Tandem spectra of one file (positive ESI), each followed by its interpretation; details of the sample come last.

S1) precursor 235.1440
58.0659 5 C3H8N+ loss of C10H11NO2
72.0813 12 C4H10N+ loss of C9H9NO2
86.0969 65 C5H12N+ loss of C8H7NO2
88.0761 5 C4H10NO+ loss of C9H9NO
132.0816 4 C9H10N+ loss of C4H9NO2
146.0600 50 C9H8NO+ loss of C4H11NO
148.0755 7 C9H10NO+ loss of C4H9NO
150.0547 4 C8H8NO2+ loss of C5H11N
160.0758 100 C10H10NO+ loss of C3H9NO
164.0714 6 C9H10NO2+ loss of C4H9N
176.0708 12 C10H10NO2+ loss of C3H9N
189.1029 16 C11H13N2O+ loss of C2H6O
217.0984 6
219.0164 22
235.1429 33 C13H19N2O2+ precursor
Result: [M+H]+ of C13H18N2O2; best candidate, uncertain: CC(O)CNCCc1c[nH]c2ccc(O)cc12. Likely class: Indoles and derivatives. The spectrum may be mixed. RT 6 s. Collision energy 40.
Chance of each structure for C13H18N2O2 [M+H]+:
- CC(O)CNCCc1c[nH]c2ccc(O)cc12 (53%)
- CC(CO)NCCc1c[nH]c2ccc(O)cc12 (4%)
- none of these (43%)

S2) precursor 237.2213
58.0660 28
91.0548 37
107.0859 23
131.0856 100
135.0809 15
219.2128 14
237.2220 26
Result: Tentative composition C16H29O+. This scan alone may not settle the call. The spectrum may be mixed. RT 6 s. Collision energy 40.

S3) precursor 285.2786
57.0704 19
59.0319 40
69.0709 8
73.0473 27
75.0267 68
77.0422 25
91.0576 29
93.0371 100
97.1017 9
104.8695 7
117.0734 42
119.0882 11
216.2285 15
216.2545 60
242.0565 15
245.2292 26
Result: Fragments with one fitting formula: 97.1017 C7H13+, 57.0704 C4H9+. The spectrum may be mixed. RT 6 s. Collision energy 40.

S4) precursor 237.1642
58.0658 26
69.0700 14 C5H9+ loss of C13H12
91.0544 41 C7H7+ loss of C11H14
93.0703 18 C7H9+ loss of C11H12
96.8671 12
107.0856 15 C8H11+ loss of C10H10
116.0623 19 C9H8+•
123.0427 13
131.0855 100 C10H11+ loss of C8H10
207.1170 19 C16H15+ loss of C2H6
217.1731 79
217.1996 31
219.2116 17
237.1656 64 C18H21+ precursor
Result: Tentative composition C18H21+. This scan alone may not settle the call. The spectrum may be mixed. RT 6 s. Collision energy 40.

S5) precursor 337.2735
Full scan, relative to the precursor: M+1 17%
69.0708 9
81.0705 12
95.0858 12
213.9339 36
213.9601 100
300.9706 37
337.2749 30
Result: Tentative composition C21H37O3+. Much of the strong signal is not assigned to this ion. RT 6 s. Collision energy 40.

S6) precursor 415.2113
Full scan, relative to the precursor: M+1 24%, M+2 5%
49.9996 7
119.0856 100 C9H11+
175.0363 10
300.9678 19
Result: Tentative composition C24H31O6+. RT 6 s. Collision energy 40.
Chance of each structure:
- Schizandrin, COc1cc2c(c(OC)c1OC)-c1c(cc(OC)c(OC)c1OC)CC(C)(O)C(C)C2 as [M+H-H2O]+ (30%)
- Dimethyldibenzylidene sorbitol, Cc1ccc(C2OC3COC(c4ccc(C)c(C)c4)OC3C(C(O)CO)O2)cc1C as [M+H]+ (4%)
- none of these (66%)

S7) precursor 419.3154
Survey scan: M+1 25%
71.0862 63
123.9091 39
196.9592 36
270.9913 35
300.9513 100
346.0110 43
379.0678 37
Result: Tentative composition C26H43O4+. Much of the strong signal is not assigned to this ion. RT 6 s. Collision energy 40.

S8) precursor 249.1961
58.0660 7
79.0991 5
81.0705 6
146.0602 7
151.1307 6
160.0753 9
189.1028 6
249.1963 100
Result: Tentative composition C15H25N2O+. This scan alone may not settle the call. The spectrum may be mixed. RT 6 s. Collision energy 40.

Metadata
Species: Triticum aestivum
MS platform: Thermo Q Exactive HF-X Orbitrap
Sample metadata: material: grain; extract: 80% methanol; method: positive polarity, C18; strain: Zhengmai 7698; sample source: wheat grains; chromatography: Reversed phase; Thermo Hypersil GOLD C18 (100 x 2.1mm, 1.9um)
Project: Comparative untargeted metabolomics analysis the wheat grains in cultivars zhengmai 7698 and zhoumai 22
